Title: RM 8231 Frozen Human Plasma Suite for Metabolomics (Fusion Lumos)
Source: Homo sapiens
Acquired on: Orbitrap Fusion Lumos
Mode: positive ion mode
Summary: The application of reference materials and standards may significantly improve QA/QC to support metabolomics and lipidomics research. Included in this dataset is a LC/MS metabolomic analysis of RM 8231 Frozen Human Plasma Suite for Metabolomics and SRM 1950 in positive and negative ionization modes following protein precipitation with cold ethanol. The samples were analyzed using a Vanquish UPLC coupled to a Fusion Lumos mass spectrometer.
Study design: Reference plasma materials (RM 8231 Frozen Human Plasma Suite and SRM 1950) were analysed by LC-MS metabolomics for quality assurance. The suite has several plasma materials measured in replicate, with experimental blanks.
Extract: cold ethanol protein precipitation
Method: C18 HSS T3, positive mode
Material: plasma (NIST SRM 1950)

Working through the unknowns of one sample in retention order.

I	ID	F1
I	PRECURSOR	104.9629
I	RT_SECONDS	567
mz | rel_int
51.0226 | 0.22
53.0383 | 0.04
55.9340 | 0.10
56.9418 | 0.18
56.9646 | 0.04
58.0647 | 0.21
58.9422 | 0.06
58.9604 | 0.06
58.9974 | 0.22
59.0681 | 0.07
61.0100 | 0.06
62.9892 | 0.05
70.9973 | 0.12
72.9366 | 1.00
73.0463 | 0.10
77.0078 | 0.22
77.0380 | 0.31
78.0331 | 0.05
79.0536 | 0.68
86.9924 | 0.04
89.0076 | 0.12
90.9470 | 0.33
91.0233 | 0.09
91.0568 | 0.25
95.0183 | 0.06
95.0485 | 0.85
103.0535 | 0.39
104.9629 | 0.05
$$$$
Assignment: Losses from the precursor: CH4O to 72.9366. No confident formula. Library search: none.

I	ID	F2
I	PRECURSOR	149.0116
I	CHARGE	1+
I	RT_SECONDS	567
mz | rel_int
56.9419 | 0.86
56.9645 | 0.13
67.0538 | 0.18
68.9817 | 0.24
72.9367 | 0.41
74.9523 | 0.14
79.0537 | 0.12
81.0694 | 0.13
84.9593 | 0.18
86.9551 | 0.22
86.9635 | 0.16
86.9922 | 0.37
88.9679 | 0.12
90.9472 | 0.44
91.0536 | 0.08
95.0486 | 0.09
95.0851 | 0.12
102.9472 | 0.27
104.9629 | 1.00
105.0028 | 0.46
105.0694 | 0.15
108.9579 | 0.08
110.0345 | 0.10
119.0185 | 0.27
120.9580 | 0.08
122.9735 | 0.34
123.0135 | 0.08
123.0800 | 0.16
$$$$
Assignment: Likely iron adduct ion: FeCH9N4O+.

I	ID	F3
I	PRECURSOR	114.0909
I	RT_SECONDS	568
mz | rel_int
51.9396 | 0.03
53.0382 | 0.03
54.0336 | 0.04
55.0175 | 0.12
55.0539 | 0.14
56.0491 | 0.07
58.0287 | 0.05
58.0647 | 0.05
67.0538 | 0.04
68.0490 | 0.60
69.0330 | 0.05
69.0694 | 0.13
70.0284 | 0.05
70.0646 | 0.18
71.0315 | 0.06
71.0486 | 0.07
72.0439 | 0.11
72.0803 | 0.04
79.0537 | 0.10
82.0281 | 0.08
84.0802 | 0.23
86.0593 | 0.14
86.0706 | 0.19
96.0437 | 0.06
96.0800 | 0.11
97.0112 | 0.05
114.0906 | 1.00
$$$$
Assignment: Ion C6H12NO+, likely [M+H]+ of C6H11NO; structure open.
Peak assignments: 53.0382: C4H5+; 54.0336: C3H4N+; 55.0175: C3H3O+; 55.0539: C4H7+; 56.0491: C3H6N+; 58.0287: C2H4NO+; 58.0647: C3H8N+; 67.0538: C5H7+; 68.0490: C4H6N+; 69.0330: C4H5O+; 69.0694: C5H9+; 70.0284: C3H4NO+; 70.0646: C4H8N+; 71.0486: C4H7O+; 72.0439: C3H6NO+; 72.0803: C4H10N+; 79.0537: C6H7+; 84.0802: C5H10N+; 86.0593: C4H8NO+; 96.0800: C6H10N+; 114.0906: C6H12NO+ (precursor)
Possible structures for C6H11NO [M+H]+ (probability): Caprolactam, OC1=NCCCCC1: 33%; 2-imino-4-methylpentanal, CC(C)CC(=N)C=O: 5%; 2-iminohexanal, CCCCC(=N)C=O: 5%; not listed: 57%

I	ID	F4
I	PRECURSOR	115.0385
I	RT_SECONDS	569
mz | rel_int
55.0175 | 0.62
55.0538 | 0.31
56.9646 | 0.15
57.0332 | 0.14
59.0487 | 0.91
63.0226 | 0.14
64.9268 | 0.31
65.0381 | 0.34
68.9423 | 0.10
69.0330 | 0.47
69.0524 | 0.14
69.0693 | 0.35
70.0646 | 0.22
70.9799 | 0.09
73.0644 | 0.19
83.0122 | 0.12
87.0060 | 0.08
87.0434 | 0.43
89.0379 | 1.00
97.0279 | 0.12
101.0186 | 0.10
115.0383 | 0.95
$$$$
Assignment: Losses from the precursor: CO to 87.0434, CH4O to 83.0122, CH2O2 to 69.0330, C2H4O2 to 55.0175. Small ions: 97.0279 C5H5O2+, 87.0434 C4H7O2+, 83.0122 C4H3O2+, 69.0330 C4H5O+, 65.0381 C5H5+, 63.0226 C5H3+, 59.0487 C3H7O+, 57.0332 C3H5O+, 55.0538 C4H7+, 55.0175 C3H3O+. No confident formula. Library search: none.

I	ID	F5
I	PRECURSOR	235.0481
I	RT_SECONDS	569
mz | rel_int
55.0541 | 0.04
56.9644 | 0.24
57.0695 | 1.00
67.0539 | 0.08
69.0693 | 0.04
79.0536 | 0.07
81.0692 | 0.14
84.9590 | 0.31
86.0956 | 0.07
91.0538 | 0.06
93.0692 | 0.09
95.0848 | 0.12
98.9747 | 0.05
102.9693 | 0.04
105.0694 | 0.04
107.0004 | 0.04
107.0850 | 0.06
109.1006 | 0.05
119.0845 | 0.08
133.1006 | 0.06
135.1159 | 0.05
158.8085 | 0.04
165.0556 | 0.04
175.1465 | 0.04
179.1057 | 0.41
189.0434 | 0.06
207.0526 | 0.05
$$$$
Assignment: Small ions: 86.0956 C5H12N+, 81.0692 C6H9+, 79.0536 C6H7+, 67.0539 C5H7+, 57.0695 C4H9+. No confident formula. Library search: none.

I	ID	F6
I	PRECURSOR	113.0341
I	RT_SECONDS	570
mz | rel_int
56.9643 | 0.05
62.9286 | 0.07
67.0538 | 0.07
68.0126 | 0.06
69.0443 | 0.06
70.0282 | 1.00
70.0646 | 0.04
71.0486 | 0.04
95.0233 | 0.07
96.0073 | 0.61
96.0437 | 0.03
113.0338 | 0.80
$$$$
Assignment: Tentatively Uracil, O=c1cc[nH]c(=O)[nH]1 (C4H4N2O2, [M+H]+). Class: Diazines.
Peak assignments: 68.0126: C3H2NO+; 69.0443: C3H5N2+; 70.0282: C3H4NO+; 95.0233: C4H3N2O+; 96.0073: C4H2NO2+; 113.0338: C4H5N2O2+ (precursor)
Possible structures for C4H4N2O2 [M+H]+ (probability): Uracil, O=c1cc[nH]c(=O)[nH]1: 61%; not listed: 39%

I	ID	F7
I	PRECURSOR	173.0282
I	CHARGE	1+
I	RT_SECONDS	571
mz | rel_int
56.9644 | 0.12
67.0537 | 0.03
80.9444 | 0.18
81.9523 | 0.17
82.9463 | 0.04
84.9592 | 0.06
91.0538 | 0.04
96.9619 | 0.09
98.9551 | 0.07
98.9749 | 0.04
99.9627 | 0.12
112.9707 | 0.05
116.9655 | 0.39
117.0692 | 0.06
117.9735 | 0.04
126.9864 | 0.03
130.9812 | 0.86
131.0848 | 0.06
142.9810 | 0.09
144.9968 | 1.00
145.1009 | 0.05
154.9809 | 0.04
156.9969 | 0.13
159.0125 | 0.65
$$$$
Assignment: Reads as inorganic or metal-containing ion. A better scan would help confirm this.

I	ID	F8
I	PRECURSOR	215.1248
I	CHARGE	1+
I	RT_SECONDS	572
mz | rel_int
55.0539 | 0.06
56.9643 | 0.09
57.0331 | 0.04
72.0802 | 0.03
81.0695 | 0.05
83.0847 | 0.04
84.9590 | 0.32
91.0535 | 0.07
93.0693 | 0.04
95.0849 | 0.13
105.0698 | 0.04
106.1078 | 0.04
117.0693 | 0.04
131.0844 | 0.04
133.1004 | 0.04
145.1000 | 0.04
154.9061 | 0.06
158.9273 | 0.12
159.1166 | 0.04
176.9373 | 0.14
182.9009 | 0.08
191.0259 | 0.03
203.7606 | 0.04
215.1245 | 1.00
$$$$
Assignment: Small ions: 72.0802 C4H10N+. No confident formula. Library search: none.

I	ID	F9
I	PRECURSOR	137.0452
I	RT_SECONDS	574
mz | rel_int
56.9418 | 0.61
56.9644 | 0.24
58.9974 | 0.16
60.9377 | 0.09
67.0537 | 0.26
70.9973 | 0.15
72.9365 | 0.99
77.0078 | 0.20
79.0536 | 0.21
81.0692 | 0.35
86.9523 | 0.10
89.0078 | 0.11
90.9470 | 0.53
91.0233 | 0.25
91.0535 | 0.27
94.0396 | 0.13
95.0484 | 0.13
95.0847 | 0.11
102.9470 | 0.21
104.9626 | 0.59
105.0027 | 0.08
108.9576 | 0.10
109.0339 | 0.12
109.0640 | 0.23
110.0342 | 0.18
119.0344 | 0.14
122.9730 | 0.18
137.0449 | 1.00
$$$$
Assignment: Composition C5H5N4O+; not identified further. Some main peaks are unassigned, so the spectrum may be mixed.

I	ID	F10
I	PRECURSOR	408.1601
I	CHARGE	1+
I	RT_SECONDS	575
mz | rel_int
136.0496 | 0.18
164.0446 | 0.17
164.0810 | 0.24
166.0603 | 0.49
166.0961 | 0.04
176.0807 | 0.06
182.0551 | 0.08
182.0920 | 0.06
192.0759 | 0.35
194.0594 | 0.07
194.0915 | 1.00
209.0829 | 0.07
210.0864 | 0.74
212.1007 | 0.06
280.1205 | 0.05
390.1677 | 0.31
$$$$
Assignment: Tentative composition C19H25ClN5O3+. The selected precursor is its M+2 isotope peak.

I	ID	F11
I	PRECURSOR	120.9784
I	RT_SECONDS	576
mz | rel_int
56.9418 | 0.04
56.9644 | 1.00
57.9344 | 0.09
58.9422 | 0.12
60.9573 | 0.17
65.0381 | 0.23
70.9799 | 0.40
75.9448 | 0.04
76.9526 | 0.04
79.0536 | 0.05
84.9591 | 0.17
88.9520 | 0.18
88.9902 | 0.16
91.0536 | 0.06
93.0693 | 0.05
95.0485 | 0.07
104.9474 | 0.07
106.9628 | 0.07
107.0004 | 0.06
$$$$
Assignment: Losses from the precursor: CH4O to 88.9520, C2H4O2 to 60.9573. No confident formula. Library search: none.

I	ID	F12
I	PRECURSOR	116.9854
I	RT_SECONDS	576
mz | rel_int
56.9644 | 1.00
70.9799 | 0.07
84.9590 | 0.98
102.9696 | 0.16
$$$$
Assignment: Reads as inorganic or metal-containing ion.

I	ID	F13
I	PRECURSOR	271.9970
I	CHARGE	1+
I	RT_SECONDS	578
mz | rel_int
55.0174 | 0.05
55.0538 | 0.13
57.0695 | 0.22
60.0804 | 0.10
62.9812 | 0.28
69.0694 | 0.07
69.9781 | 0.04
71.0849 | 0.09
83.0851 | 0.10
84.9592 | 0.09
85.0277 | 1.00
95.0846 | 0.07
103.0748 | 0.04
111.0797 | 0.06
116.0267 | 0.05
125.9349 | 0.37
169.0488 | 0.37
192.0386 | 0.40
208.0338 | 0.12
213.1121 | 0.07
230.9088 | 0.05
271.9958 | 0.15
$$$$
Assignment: Losses from the precursor: SO3 to 192.0386. Small ions: 85.0277 C4H5O2+, 71.0849 C5H11+, 69.0694 C5H9+, 60.0804 C3H10N+, 57.0695 C4H9+, 55.0538 C4H7+. Possible markers: 85.0277 (the acylcarnitine marker). No confident formula. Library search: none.

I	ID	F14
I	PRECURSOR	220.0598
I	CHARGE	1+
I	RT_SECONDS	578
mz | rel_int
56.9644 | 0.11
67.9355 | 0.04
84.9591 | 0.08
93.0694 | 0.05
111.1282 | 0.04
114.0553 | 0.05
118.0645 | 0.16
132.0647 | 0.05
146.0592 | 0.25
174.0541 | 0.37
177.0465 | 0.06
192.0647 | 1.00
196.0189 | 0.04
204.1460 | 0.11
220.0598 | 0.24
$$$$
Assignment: Tentatively 4-hydroxy-8-methoxyquinoline-2-carboxylic acid, COc1cccc2c(O)cc(C(=O)O)nc12 (C11H9NO4, [M+H]+). Class: Quinolines and derivatives.
Peak assignments: 118.0645: C8H8N+; 146.0592: C9H8NO+; 174.0541: C10H8NO2+; 192.0647: C10H10NO3+; 220.0598: C11H10NO4+ (precursor)
Possible structures for C11H9NO4 [M+H]+ (probability): 4-hydroxy-8-methoxyquinoline-2-carboxylic acid, COc1cccc2c(O)cc(C(=O)O)nc12: 53%; not listed: 47%

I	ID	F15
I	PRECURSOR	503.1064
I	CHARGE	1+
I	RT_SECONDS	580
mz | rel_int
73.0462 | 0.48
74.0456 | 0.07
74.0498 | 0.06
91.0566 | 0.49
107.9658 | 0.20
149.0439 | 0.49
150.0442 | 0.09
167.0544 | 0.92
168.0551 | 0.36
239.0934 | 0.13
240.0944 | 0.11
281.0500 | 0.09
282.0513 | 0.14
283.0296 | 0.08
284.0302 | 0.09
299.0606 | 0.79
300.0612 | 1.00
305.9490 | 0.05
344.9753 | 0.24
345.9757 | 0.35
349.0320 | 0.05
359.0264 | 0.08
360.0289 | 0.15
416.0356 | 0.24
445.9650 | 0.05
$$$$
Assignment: Reads as siloxane background ion.

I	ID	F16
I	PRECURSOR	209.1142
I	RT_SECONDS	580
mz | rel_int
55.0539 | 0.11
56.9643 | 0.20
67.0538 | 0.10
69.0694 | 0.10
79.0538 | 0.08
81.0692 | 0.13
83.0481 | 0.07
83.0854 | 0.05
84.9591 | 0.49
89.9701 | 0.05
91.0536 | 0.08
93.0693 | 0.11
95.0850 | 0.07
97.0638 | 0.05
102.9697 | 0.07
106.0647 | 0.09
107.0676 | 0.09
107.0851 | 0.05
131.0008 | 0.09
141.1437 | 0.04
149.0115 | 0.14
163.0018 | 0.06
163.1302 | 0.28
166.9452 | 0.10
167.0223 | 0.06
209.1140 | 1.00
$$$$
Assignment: Composition C10H18NaO3+; not identified further.

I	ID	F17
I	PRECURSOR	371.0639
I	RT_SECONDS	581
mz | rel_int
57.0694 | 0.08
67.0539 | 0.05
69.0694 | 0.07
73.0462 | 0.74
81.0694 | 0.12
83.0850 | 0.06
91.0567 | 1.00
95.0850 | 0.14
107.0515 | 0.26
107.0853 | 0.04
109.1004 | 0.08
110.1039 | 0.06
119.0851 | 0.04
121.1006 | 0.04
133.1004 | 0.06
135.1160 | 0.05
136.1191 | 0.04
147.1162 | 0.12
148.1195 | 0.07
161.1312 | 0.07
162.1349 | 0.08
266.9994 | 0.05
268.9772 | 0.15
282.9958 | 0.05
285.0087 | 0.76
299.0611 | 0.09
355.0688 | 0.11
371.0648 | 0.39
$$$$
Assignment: Reads as siloxane background ion.

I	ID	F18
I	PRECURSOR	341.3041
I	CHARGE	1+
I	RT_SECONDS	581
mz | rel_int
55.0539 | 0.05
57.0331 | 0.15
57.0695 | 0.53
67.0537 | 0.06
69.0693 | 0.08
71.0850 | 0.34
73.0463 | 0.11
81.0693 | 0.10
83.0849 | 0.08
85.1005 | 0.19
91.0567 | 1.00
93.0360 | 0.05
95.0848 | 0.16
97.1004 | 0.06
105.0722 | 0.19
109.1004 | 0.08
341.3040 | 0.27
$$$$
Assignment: Composition C21H41O3+; not identified further. Class: Glycerolipids.
Peak assignments: 55.0539: C4H7+; 57.0331: C3H5O+; 57.0695: C4H9+; 67.0537: C5H7+; 69.0693: C5H9+; 71.0850: C5H11+; 81.0693: C6H9+; 83.0849: C6H11+; 85.1005: C6H13+; 95.0848: C7H11+; 97.1004: C7H13+; 109.1004: C8H13+; 341.3040: C21H41O3+ (precursor)

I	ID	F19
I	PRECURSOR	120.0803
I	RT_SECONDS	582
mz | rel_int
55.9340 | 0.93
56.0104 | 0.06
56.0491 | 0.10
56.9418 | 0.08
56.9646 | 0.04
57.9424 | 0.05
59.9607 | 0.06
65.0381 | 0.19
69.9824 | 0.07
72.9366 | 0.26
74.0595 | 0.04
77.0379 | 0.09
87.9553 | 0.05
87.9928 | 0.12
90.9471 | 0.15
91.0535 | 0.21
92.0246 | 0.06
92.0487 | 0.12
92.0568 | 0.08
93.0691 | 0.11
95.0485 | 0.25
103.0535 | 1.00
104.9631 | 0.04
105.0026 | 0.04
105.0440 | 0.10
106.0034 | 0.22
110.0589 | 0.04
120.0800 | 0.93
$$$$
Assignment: Composition C8H10N+; not identified further.
